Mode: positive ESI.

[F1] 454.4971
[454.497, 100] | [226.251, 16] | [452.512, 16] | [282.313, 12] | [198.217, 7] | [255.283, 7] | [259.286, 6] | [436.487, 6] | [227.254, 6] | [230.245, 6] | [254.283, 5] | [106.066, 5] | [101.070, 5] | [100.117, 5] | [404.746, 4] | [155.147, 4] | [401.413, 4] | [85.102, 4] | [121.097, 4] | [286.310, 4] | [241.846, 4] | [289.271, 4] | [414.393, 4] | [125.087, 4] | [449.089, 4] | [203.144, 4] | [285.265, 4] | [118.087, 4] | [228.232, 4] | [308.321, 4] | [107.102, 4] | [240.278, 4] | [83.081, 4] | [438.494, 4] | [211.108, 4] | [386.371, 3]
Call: Ion formula probably C30H64NO+. This scan alone may not settle the call. Retention 12.6 min.

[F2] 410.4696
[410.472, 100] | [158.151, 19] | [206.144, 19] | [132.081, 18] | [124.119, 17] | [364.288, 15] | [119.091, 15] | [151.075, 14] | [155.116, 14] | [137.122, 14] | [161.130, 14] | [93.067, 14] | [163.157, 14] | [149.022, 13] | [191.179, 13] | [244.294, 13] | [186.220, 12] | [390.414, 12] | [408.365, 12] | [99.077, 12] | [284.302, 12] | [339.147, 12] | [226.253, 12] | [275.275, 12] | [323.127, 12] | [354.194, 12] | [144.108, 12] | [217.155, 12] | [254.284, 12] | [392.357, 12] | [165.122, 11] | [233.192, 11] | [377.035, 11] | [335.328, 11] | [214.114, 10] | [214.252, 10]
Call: Ion formula probably C28H60N+. This scan alone may not settle the call. Much of the strong signal is not assigned to this ion. Retention 12.6 min.

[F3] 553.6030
[508.546, 100] "C34H70NO+ loss of C2H7N" | [550.627, 50] | [509.550, 49] | [282.317, 46] "C19H40N+" | [464.516, 21] "C32H66N+ loss of C4H11NO" | [254.281, 21] | [551.628, 17] | [520.577, 16] | [492.551, 16] "C34H70N+ loss of C2H7NO" | [510.554, 16] | [283.315, 11] | [240.275, 10] | [181.156, 9] | [324.344, 9] | [311.170, 9] | [86.094, 9] | [197.135, 9] | [225.041, 9] | [270.281, 9] | [101.070, 9] | [488.945, 9] | [271.185, 8] | [551.325, 8] | [493.550, 8] | [312.299, 8] | [366.431, 8] | [536.592, 8] | [409.375, 8] | [551.539, 8] | [226.250, 8] | [473.478, 8] | [133.102, 8] | [298.354, 8] | [535.560, 8] | [268.296, 8] | [137.132, 8] "C10H17+"
Call: Ion formula probably C36H77N2O+. This ion alone may not settle the call. Retention 12.8 min.

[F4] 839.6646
[184.073, 100] | [839.659, 49] "precursor" | [780.595, 33] | [781.624, 24] "C45H86N2O6P+ loss of C3H6O" | [781.586, 23] "C44H82N2O7P+ loss of C4H10" | [579.540, 20] | [779.619, 20] "C46H86NO6P+•" | [778.608, 20] "C46H85NO6P+ loss of C2H7NO" | [837.678, 16] | [207.127, 15] | [577.514, 15] | [560.499, 12] | [186.077, 12] | [146.985, 11] | [163.956, 11] | [565.539, 11] | [330.197, 11] | [366.144, 10] "C18H25NO5P+" | [776.609, 10] | [144.078, 9] | [185.074, 9] | [284.260, 9] | [656.593, 9] | [580.525, 9] | [198.096, 9] | [795.577, 9] | [123.116, 8] "C9H15+" | [351.262, 8] "C20H35N2O3+" | [782.605, 8] "C45H85NO7P+ loss of C3H7N" | [654.620, 8] "C44H80NO2+" | [658.613, 8] "C43H80NO3+" | [179.057, 8] "C5H12N2O3P+" | [495.566, 8] | [780.517, 8] | [236.067, 8] "C8H15NO5P+" | [657.600, 8]
Call: A weak lead: PC O-40:5, C48H88NO7P, [M+NH4]+. Retention 13.2 min.

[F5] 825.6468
[184.073, 100] | [825.646, 25] "precursor" | [766.568, 16] | [628.606, 15] | [764.588, 12] | [823.657, 12] | [264.269, 12] "C18H34N+" | [642.577, 10] | [808.676, 9] | [146.982, 9] | [162.950, 9] | [756.549, 8] | [822.653, 8] | [551.507, 8] | [765.475, 8] | [86.111, 8] | [629.606, 8] | [640.604, 7] "C43H78NO2+" | [376.303, 7] | [252.269, 7] "C17H34N+" | [86.098, 6] | [552.512, 6] "C38H66NO+" | [602.579, 6] | [226.957, 6] | [185.124, 6] | [427.185, 6] | [822.599, 6] | [765.605, 6] | [224.012, 5] "C9H7NO4P+" | [625.487, 5] "C32H70N2O7P+" | [688.636, 5] "C41H87NO4P+" | [202.041, 5] | [125.130, 5] | [321.249, 5] | [502.252, 5] | [590.321, 5]
Call: Likely formula C47H86NO7P ([M+NH4]+, ion C47H90N2O7P+). Retention 13.2 min.

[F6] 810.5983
[184.073, 100] | [146.979, 21] | [808.581, 21] | [810.589, 20] | [750.575, 15] "C44H81NO6P+ loss of C2H4O2" | [749.507, 11] | [494.566, 10] "C34H72N+" | [751.517, 9] | [551.497, 9] | [86.098, 9] | [185.074, 9] | [689.644, 9] "C45H85O4+" | [750.513, 9] | [625.513, 8] "C34H74O7P+" | [603.539, 8] | [627.533, 7] "C41H71O4+" | [564.203, 7] | [580.519, 7] | [808.398, 6] | [496.300, 6] "C23H47NO8P+" | [97.118, 6] | [751.584, 6] | [532.892, 6] | [207.995, 6] | [111.114, 5] | [228.199, 5] | [151.144, 5] | [104.105, 5] | [184.107, 5] | [782.560, 5] | [247.167, 5] | [597.519, 5] "C40H69O3+" | [808.684, 5] | [186.080, 5] | [227.215, 5] | [674.609, 5] "C43H80NO4+"
Call: Probably PC 38:4, C46H84NO8P, as [M+H]+. Retention 13.2 min.

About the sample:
Organism listed for the study: Pseudomonas aeruginosa group
Instrument: maXis
Setting: pH 7
Material: sputum culture in artificial CF medium
Study: WinCF pH Experiments
Keywords: cystic fibrosis
